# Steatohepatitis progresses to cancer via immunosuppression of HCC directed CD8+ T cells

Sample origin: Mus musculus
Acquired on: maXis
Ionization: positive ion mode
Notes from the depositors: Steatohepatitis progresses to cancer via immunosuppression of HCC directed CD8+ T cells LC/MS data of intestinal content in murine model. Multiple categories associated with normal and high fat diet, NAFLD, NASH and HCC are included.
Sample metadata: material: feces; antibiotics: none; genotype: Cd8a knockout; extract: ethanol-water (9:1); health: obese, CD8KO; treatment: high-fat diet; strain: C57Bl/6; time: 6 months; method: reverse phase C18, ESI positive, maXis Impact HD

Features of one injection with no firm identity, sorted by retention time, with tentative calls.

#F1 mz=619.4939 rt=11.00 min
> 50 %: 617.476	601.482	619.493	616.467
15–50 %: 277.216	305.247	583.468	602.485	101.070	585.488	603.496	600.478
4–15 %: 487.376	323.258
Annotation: Assigned ions: 601.482 C38H65O5+, 487.376 C31H51O4+, 305.247 C20H33O2+, 277.216 C18H29O2+. Best ion formula, uncertain: C38H67O6+.

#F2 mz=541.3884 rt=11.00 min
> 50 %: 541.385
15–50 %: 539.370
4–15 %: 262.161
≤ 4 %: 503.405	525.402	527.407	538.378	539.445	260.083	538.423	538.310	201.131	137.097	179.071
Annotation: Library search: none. No formula scored well.

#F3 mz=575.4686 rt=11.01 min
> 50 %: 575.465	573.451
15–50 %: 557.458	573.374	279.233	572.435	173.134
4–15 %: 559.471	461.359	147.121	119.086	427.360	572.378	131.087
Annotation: Best ion formula, uncertain: C36H63O5+.

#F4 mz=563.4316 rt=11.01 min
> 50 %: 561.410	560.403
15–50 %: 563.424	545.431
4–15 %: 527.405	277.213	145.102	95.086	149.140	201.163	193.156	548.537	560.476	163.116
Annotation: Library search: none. No formula scored well. By mass alone: 149.140 C5H17N4O+.

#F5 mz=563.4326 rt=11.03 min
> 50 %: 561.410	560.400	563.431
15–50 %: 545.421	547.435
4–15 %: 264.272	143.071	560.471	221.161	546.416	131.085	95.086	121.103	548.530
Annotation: Main product ions: 545.421 C34H57O5+, 143.071 C7H11O3+, 131.085 C10H11+, 95.086 C7H11+. Best ion formula, uncertain: C34H59O6+.

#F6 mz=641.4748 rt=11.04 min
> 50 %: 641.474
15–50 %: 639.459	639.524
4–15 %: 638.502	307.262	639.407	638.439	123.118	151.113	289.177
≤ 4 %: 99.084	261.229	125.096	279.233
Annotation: Best ion formula, uncertain: C38H66NaO6+. This ion alone may not settle the call.

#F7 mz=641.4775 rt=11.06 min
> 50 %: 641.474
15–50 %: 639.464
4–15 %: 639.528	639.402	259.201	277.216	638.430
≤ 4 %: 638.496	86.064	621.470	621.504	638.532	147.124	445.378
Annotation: Best ion formula, uncertain: C40H65O6+. A better scan would help confirm this.

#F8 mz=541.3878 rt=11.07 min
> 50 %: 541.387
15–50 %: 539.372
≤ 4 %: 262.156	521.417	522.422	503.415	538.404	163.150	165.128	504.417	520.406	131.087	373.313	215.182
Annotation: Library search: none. Ranked ion formulas (unconfirmed): C34H53O5+ (63% of fragment height). By mass alone: 163.150 C12H19+.

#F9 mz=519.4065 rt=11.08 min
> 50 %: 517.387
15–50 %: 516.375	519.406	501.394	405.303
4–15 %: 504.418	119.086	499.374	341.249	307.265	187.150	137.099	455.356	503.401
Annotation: Best ion formula, uncertain: C32H55O5+. A better scan would help confirm this.

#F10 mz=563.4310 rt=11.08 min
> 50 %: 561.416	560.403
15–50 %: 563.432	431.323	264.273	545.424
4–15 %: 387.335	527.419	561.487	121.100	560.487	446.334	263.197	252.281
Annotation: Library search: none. No formula scored well. Precursor loses H2O to 545.424.

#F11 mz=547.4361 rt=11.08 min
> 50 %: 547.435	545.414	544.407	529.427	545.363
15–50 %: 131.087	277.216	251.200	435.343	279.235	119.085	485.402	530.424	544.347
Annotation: Best ion formula, uncertain: C34H59O5+. A better scan would help confirm this.

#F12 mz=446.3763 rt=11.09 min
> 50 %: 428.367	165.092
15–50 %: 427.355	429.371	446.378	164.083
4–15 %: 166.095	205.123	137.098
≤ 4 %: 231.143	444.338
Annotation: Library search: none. Ranked ion formulas (unconfirmed): C27H48N3O2+ (75% of fragment height); C25H53NO3P+ (62% of fragment height). If right, neutral C27H47N3O2, [M+H]+. Assuming C27H48N3O2+: main product ions: 428.367 C27H46N3O+, 165.092 C10H13O2+, 164.083 C8H10N3O+. Precursor loses H2O to 428.367.

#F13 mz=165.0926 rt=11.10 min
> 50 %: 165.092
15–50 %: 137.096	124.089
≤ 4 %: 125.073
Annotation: Ion C10H13O2+, likely [M+H]+ of C10H12O2; structure open. (p = 0.81).
Ranked candidates for C10H12O2 [M+H]+: 5-oxo-1,2,3,6,7,7a-hexahydroindene-1-carbaldehyde, O=CC1CCC2=CC(=O)CCC21: 0.07; 4-oxotricyclo[3.3.1.03,7]nonane-1-carbaldehyde, O=CC12CC3CC(C1)C(C2)C3=O: 0.06; not listed: 0.87

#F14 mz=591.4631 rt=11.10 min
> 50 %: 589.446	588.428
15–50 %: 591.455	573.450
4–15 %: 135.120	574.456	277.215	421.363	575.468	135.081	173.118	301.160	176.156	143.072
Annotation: Best ion formula, uncertain: C36H63O6+.

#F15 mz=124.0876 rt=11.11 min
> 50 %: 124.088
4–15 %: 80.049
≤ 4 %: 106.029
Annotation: Ion C6H10N3+, likely [M+H]+ of C6H9N3; structure open. A better scan would help confirm this. (p = 0.81).
Ranked candidates for C6H9N3 [M+H]+: benzene-1,3,5-triamine, Nc1cc(N)cc(N)c1: 0.22; benzene-1,2,4-triamine, Nc1ccc(N)c(N)c1: 0.05; not listed: 0.73

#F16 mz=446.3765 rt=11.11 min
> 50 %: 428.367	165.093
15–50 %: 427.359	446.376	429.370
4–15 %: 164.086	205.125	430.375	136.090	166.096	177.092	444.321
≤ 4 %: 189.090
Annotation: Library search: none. Ranked ion formulas (unconfirmed): C27H48N3O2+ (78% of fragment height). If right, neutral C27H47N3O2, [M+H]+. Assuming C27H48N3O2+: main product ions: 428.367 C27H46N3O+, 205.125 C13H17O2+, 165.093 C10H13O2+. Precursor loses H2O to 428.367.

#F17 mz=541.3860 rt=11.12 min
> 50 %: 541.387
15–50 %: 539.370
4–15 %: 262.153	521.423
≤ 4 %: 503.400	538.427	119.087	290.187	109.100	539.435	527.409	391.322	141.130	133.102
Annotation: Best ion formula, uncertain: C34H53O5+. A better scan would help confirm this.

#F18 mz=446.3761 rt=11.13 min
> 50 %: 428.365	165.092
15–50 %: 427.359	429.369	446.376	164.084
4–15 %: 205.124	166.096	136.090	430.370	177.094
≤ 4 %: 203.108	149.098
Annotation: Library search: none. Ranked ion formulas (unconfirmed): C27H48N3O2+ (79% of fragment height); C25H53NO3P+ (77% of fragment height). If right, neutral C27H47N3O2, [M+H]+. Precursor loses H2O to 428.365.

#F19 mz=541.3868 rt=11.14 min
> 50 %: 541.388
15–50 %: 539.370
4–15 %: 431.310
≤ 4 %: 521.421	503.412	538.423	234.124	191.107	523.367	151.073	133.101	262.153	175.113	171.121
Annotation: Best ion formula, uncertain: C34H53O5+. A better scan would help confirm this.

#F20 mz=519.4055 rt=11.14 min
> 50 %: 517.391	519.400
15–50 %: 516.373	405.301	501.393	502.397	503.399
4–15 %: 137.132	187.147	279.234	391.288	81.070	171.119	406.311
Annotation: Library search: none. Ranked ion formulas (unconfirmed): C27H55N2O7+ (84% of fragment height). Precursor loses H2O to 501.393. By mass alone: 81.070 C6H9+.

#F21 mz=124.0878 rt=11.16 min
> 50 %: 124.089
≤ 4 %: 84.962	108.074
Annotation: Best ion formula, uncertain: C6H10N3+. A better scan would help confirm this.

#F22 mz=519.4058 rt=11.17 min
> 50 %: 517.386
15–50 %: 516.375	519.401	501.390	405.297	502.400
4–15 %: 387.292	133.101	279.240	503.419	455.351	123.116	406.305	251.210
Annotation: Best ion formula, uncertain: C32H55O5+. A better scan would help confirm this.

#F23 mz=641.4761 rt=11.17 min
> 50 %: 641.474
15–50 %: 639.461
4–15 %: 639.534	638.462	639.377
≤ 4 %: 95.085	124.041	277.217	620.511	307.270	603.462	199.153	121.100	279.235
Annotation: Best ion formula, uncertain: C40H65O6+. A better scan would help confirm this.

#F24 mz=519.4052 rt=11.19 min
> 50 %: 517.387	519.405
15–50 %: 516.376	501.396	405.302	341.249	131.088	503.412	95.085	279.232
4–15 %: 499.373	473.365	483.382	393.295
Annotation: Fragment formulas: 501.396 C32H53O4+, 405.302 C25H41O4+. Best ion formula, uncertain: C32H55O5+.

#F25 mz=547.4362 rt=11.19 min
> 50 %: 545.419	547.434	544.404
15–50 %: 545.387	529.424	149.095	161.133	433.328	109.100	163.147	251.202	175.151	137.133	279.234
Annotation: Best ion formula, uncertain: C34H59O5+. A better scan would help confirm this.

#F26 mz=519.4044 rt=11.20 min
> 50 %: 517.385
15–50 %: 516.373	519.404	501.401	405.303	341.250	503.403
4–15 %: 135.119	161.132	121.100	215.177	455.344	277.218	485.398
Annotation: Best ion formula, uncertain: C32H55O5+. A better scan would help confirm this.

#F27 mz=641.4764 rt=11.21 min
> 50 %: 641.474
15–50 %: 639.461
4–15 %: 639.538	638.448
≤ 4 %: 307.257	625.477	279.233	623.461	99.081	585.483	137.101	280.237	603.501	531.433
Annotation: Best ion formula, uncertain: C40H65O6+. A better scan would help confirm this.

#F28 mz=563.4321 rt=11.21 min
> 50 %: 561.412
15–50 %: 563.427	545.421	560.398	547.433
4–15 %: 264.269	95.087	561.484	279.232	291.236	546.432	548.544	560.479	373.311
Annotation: Assigned ions: 545.421 C34H57O5+, 95.087 C7H11+. Best ion formula, uncertain: C34H59O6+.

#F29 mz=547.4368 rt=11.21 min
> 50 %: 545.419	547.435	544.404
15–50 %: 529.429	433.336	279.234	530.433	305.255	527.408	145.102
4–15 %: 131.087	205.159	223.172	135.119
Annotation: Assigned ions: 529.429 C34H57O4+, 433.336 C27H45O4+, 279.234 C18H31O2+, 145.102 C11H13+. Best ion formula, uncertain: C34H59O5+.
